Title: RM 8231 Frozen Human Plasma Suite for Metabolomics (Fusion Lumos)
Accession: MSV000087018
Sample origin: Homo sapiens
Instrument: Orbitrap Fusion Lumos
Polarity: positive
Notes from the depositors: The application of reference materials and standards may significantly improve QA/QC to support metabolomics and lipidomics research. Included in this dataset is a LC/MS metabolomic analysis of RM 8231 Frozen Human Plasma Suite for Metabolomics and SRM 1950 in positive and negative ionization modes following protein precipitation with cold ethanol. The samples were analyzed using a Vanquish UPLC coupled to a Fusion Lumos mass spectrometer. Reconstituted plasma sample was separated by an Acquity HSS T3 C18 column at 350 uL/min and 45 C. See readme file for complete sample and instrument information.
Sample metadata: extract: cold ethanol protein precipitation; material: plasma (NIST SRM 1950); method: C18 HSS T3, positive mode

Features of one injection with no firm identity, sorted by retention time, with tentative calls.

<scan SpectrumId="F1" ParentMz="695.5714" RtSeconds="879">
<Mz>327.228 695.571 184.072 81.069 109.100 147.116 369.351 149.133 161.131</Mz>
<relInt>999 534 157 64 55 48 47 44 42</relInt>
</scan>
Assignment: Likely the lipid CE 20:4 (C47H76O2, [M+Na]+).
Peak assignments: 81.069 C6H9+; 109.100 C8H13+; 147.116 C11H15+; 161.131 C12H17+; 327.228 C20H32NaO2+; 695.571 precursor

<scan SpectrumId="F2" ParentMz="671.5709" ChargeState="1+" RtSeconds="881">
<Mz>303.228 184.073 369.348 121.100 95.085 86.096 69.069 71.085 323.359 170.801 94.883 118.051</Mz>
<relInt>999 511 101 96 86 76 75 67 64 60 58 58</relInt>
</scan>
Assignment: Fragments with one fitting formula: 121.100 C9H13+, 95.085 C7H11+, 86.096 C5H12N+, 71.085 C5H11+, 69.069 C5H9+.

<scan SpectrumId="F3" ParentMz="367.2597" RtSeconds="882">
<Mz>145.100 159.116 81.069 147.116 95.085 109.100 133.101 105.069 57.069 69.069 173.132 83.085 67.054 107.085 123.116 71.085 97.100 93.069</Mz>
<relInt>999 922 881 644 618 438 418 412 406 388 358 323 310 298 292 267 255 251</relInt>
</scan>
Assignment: Tentative formulas, best first: C18H40O5P+, score 0.16. Fragments with one fitting formula: 173.132 C13H17+, 159.116 C12H15+, 147.116 C11H15+, 145.100 C11H13+, 133.101 C10H13+, 123.116 C9H15+, 109.100 C8H13+, 107.085 C8H11+, 105.069 C8H9+, 97.100 C7H13+, 95.085 C7H11+, 93.069 C7H9+, 83.085 C6H11+, 81.069 C6H9+, 71.085 C5H11+, 69.069 C5H9+, 67.054 C5H7+, 57.069 C4H9+.

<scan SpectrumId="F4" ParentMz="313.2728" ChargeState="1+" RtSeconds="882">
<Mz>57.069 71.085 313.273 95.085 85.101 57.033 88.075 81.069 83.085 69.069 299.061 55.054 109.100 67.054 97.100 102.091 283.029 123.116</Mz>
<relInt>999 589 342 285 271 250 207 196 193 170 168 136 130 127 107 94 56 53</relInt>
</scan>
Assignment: Likely the lipid MG 16:0 (C19H38O4, [M+H-H2O]+).
Peak assignments: 55.054 C4H7+; 57.033 C3H5O+; 57.069 C4H9+; 67.054 C5H7+; 69.069 C5H9+; 71.085 C5H11+; 81.069 C6H9+; 83.085 C6H11+; 85.101 C6H13+; 95.085 C7H11+; 97.100 C7H13+; 109.100 C8H13+; 123.116 C9H15+; 313.273 precursor

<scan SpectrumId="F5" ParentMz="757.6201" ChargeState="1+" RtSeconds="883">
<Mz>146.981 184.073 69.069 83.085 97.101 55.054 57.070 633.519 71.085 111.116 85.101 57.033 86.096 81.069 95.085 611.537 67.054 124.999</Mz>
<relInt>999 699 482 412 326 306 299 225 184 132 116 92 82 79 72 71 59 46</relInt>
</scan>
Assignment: Best ion formula, uncertain: C43H86N2O6P+.
Peak assignments: 55.054 C4H7+; 57.033 C3H5O+; 57.070 C4H9+; 67.054 C5H7+; 69.069 C5H9+; 71.085 C5H11+; 81.069 C6H9+; 83.085 C6H11+; 85.101 C6H13+; 86.096 C5H12N+; 95.085 C7H11+; 97.101 C7H13+; 111.116 C8H15+; 124.999 C2H6O4P+; 184.073 C5H15NO4P+; 633.519 C36H74O6P+

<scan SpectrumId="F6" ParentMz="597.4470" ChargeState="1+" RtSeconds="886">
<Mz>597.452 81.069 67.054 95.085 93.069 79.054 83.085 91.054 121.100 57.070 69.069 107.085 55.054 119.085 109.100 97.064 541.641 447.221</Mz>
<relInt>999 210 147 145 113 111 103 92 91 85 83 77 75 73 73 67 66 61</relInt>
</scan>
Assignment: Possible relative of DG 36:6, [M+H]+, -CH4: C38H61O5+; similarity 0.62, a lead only. Tentative formulas, best first: C31H66O8P+, score 0.38. Fragments with one fitting formula: 121.100 C9H13+, 119.085 C9H11+, 109.100 C8H13+, 107.085 C8H11+, 97.064 C6H9O+, 95.085 C7H11+, 93.069 C7H9+, 91.054 C7H7+, 83.085 C6H11+, 81.069 C6H9+, 79.054 C6H7+, 69.069 C5H9+, 67.054 C5H7+, 57.070 C4H9+, 55.054 C4H7+.

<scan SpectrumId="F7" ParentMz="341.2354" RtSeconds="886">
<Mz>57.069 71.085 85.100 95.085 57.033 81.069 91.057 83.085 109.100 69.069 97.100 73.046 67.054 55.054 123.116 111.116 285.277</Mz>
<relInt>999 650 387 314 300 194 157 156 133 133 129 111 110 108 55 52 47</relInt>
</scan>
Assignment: Tentative formulas, best first: C17H33N4OS+, score 0.20. Fragments with one fitting formula: 123.116 C9H15+, 111.116 C8H15+, 109.100 C8H13+, 97.100 C7H13+, 95.085 C7H11+, 85.100 C6H13+, 83.085 C6H11+, 81.069 C6H9+, 71.085 C5H11+, 69.069 C5H9+, 67.054 C5H7+, 57.069 C4H9+, 57.033 C3H5O+, 55.054 C4H7+.

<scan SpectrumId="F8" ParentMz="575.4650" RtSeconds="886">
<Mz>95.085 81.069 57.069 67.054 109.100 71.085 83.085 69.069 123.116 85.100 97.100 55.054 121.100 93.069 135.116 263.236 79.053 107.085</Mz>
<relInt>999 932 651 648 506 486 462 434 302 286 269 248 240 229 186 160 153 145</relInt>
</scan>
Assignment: Best ion formula, uncertain: C36H63O5+. Likely class: Glycerolipids.
Peak assignments: 55.054 C4H7+; 57.069 C4H9+; 67.054 C5H7+; 69.069 C5H9+; 71.085 C5H11+; 79.053 C6H7+; 81.069 C6H9+; 83.085 C6H11+; 85.100 C6H13+; 93.069 C7H9+; 95.085 C7H11+; 97.100 C7H13+; 107.085 C8H11+; 109.100 C8H13+; 121.100 C9H13+; 123.116 C9H15+; 135.116 C10H15+; 263.236 C18H31O+

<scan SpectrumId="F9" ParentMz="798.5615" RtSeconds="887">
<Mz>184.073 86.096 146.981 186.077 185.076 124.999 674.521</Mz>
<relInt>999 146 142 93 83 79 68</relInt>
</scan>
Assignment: Likely the lipid PC 36:4;O (C44H80NO9P, [M+H]+). A better scan would help confirm this.
Peak assignments: 86.096 C5H12N+; 124.999 C2H6O4P+; 184.073 C5H15NO4P+; 674.521 C41H73NO4P+

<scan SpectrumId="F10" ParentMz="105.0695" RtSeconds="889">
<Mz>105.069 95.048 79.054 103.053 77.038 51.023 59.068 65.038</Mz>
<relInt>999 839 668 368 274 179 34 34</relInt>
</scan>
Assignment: The ion is C8H9+.

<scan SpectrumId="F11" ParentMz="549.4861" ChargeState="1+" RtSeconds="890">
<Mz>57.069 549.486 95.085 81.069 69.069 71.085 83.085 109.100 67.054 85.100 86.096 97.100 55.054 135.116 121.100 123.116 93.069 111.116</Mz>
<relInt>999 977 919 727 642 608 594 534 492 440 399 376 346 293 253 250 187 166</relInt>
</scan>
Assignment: Fragments with one fitting formula: 135.116 C10H15+, 123.116 C9H15+, 121.100 C9H13+, 111.116 C8H15+, 109.100 C8H13+, 97.100 C7H13+, 95.085 C7H11+, 93.069 C7H9+, 86.096 C5H12N+, 85.100 C6H13+, 83.085 C6H11+, 81.069 C6H9+, 71.085 C5H11+, 69.069 C5H9+, 67.054 C5H7+, 57.069 C4H9+, 55.054 C4H7+.

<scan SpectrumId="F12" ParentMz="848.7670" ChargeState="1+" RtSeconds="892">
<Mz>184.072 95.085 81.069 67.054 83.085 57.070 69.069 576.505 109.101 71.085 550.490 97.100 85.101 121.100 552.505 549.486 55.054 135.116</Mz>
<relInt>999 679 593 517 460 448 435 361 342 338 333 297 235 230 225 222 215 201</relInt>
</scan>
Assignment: Fragments with one fitting formula: 135.116 C10H15+, 121.100 C9H13+, 109.101 C8H13+, 97.100 C7H13+, 95.085 C7H11+, 85.101 C6H13+, 83.085 C6H11+, 81.069 C6H9+, 71.085 C5H11+, 69.069 C5H9+, 67.054 C5H7+, 57.070 C4H9+, 55.054 C4H7+.

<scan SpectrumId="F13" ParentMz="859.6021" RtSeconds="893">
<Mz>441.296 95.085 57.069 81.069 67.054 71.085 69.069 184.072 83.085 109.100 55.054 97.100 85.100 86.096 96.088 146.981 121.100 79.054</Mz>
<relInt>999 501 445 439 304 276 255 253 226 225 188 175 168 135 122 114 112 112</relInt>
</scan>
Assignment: Fragments with one fitting formula: 121.100 C9H13+, 109.100 C8H13+, 97.100 C7H13+, 95.085 C7H11+, 86.096 C5H12N+, 85.100 C6H13+, 83.085 C6H11+, 81.069 C6H9+, 79.054 C6H7+, 71.085 C5H11+, 69.069 C5H9+, 67.054 C5H7+, 57.069 C4H9+, 55.054 C4H7+.

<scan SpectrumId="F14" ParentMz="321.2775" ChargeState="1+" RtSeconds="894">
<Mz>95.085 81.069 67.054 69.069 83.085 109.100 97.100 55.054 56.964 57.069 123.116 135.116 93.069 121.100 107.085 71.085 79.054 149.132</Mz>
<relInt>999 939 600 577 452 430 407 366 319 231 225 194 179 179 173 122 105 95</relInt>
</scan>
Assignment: Tentatively the lipid FA 20:2;O methyl ester (C21H38O3, [M+H-H2O]+).
Peak assignments: 55.054 C4H7+; 57.069 C4H9+; 67.054 C5H7+; 69.069 C5H9+; 71.085 C5H11+; 79.054 C6H7+; 81.069 C6H9+; 83.085 C6H11+; 93.069 C7H9+; 95.085 C7H11+; 97.100 C7H13+; 107.085 C8H11+; 109.100 C8H13+; 121.100 C9H13+; 123.116 C9H15+; 135.116 C10H15+; 149.132 C11H17+

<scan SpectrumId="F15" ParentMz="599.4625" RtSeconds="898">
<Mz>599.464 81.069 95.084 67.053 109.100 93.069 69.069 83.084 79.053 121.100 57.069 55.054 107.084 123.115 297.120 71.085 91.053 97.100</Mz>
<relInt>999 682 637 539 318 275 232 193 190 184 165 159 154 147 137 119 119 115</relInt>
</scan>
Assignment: Fragments with one fitting formula: 71.085 C5H11+, 69.069 C5H9+, 67.053 C5H7+, 57.069 C4H9+, 55.054 C4H7+.

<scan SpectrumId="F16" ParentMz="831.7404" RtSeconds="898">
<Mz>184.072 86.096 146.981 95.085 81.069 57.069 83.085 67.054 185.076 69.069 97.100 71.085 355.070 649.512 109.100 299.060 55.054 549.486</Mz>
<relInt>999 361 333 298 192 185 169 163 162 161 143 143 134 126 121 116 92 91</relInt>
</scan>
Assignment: Fragments with one fitting formula: 109.100 C8H13+, 97.100 C7H13+, 95.085 C7H11+, 86.096 C5H12N+, 83.085 C6H11+, 81.069 C6H9+, 71.085 C5H11+, 69.069 C5H9+, 67.054 C5H7+, 57.069 C4H9+, 55.054 C4H7+.

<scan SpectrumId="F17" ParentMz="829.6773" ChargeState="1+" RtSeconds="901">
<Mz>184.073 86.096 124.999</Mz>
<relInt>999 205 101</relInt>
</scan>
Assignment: Best ion formula, uncertain: C47H94N2O7P+.
Peak assignments: 86.096 C5H12N+; 124.999 C2H6O4P+; 184.073 C5H15NO4P+

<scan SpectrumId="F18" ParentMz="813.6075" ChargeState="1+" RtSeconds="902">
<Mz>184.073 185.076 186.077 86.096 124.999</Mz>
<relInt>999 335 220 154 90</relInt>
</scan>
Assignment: Best ion formula, uncertain: C43H87N2NaO8P+. Another ion of the same compound would help confirm this.
Peak assignments: 86.096 C5H12N+

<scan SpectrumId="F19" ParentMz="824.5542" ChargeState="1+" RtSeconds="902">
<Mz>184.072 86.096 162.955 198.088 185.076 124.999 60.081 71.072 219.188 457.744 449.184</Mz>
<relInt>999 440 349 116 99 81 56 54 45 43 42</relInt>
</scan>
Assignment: Tentatively the lipid PC 36:2 (C44H84NO8P, [M+K]+). Another ion of the same compound would help confirm this.
Peak assignments: 60.081 C3H10N+; 86.096 C5H12N+; 162.955 C2H5KO4P+

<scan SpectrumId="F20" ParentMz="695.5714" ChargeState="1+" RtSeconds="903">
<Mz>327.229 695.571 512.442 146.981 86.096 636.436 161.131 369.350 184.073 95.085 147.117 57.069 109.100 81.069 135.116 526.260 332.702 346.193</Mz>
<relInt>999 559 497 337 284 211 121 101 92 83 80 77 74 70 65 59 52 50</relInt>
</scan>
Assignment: Fragments with one fitting formula: 161.131 C12H17+, 135.116 C10H15+, 109.100 C8H13+, 95.085 C7H11+, 86.096 C5H12N+, 81.069 C6H9+, 57.069 C4H9+.

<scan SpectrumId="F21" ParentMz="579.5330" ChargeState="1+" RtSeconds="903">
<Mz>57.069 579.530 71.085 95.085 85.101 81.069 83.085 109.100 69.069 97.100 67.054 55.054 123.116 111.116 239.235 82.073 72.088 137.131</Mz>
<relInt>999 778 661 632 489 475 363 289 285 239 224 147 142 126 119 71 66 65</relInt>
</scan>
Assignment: C37H71O4+; most likely C37H72O5 as [M+H-H2O]+. No structure assigned. Likely class: Glycerolipids.
Peak assignments: 55.054 C4H7+; 57.069 C4H9+; 67.054 C5H7+; 69.069 C5H9+; 71.085 C5H11+; 81.069 C6H9+; 83.085 C6H11+; 85.101 C6H13+; 95.085 C7H11+; 97.100 C7H13+; 109.100 C8H13+; 111.116 C8H15+; 123.116 C9H15+; 137.131 C10H17+; 239.235 C16H31O+; 579.530 precursor

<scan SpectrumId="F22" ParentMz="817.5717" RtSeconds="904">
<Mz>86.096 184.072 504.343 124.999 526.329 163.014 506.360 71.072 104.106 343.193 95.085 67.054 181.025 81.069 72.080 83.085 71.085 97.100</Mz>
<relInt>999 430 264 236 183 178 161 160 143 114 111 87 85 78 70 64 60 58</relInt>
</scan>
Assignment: Fragments with one fitting formula: 104.106 C5H14NO+, 97.100 C7H13+, 95.085 C7H11+, 86.096 C5H12N+, 83.085 C6H11+, 81.069 C6H9+, 72.080 C4H10N+, 71.085 C5H11+, 67.054 C5H7+.

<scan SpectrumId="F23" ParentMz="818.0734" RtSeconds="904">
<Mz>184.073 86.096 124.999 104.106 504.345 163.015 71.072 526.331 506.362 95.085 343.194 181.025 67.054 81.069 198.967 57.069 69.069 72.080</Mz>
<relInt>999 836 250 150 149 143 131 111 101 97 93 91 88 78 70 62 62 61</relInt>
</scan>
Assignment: Fragments with one fitting formula: 104.106 C5H14NO+, 95.085 C7H11+, 86.096 C5H12N+, 81.069 C6H9+, 72.080 C4H10N+, 69.069 C5H9+, 67.054 C5H7+, 57.069 C4H9+.

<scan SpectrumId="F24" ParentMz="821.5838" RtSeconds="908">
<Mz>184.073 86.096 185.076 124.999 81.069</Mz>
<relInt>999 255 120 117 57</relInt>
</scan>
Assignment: Fragments with one fitting formula: 86.096 C5H12N+, 81.069 C6H9+.

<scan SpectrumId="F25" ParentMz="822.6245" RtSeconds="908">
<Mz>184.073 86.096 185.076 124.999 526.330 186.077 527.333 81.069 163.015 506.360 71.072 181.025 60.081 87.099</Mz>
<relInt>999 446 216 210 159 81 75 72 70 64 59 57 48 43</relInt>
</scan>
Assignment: Fragments with one fitting formula: 86.096 C5H12N+, 81.069 C6H9+.
